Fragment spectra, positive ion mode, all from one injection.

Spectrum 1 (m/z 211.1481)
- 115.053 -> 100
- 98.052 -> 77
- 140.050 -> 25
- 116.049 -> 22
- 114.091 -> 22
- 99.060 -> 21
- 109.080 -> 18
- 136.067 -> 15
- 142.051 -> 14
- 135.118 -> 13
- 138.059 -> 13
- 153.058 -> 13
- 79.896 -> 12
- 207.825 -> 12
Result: No confident match or formula. It comes off at 6 s.

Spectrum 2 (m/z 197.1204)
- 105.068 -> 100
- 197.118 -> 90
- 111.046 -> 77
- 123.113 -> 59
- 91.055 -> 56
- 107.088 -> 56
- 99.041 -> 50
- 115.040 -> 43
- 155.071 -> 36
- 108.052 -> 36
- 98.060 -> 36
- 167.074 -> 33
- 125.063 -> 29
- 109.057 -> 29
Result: Mass differences fit C3H6 to 155.071. It comes off at 9 s.

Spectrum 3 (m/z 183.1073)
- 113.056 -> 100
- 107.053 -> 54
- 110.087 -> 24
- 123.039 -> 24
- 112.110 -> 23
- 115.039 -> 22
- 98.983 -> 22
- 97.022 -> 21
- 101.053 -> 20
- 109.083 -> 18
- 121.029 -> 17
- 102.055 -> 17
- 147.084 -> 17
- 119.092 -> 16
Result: Mass differences fit 2 H2O to 147.084. It comes off at 10 s.

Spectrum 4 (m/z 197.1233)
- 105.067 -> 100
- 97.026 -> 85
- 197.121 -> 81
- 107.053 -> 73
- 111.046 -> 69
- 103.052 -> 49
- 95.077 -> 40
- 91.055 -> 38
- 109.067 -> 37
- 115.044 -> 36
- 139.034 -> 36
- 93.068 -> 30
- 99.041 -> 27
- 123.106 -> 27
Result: No annotation. It comes off at 15 s.

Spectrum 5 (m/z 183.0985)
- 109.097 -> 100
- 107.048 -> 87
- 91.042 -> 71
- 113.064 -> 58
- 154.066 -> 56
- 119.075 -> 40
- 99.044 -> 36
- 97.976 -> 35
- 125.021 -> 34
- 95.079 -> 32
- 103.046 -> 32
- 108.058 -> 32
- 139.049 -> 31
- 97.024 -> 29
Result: Mass differences fit C2H2O3 to 109.097. It comes off at 19 s.

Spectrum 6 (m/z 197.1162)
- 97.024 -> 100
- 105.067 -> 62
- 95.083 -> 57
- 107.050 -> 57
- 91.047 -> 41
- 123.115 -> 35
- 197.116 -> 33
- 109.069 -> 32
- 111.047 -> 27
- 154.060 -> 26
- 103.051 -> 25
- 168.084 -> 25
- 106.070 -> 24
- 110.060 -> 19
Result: Mass differences fit C2H2O3 to 123.115. It comes off at 43 s.

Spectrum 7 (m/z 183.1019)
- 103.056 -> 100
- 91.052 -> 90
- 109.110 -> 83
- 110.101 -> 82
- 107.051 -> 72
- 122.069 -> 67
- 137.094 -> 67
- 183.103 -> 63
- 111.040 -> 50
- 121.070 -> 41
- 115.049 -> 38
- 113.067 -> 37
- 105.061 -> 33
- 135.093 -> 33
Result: Mass differences fit CH2O2 to 137.094. It comes off at 66 s.

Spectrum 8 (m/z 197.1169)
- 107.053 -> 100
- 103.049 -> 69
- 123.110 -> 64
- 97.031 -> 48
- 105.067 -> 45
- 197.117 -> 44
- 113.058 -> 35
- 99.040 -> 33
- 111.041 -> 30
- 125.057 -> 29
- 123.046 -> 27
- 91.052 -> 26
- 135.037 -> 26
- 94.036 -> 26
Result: Unassigned. It comes off at 68 s.

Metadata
Organism or sample type: Bacteria (unidentified marine isolate)
Instrument: micrOTOF-Q II
This injection: material: bacterial culture extract; insecticidal activity class: C; medium: A1 liquid medium; method: C18 reverse phase, ESI positive, micrOTOF-Q II; extract: ethyl acetate
Study: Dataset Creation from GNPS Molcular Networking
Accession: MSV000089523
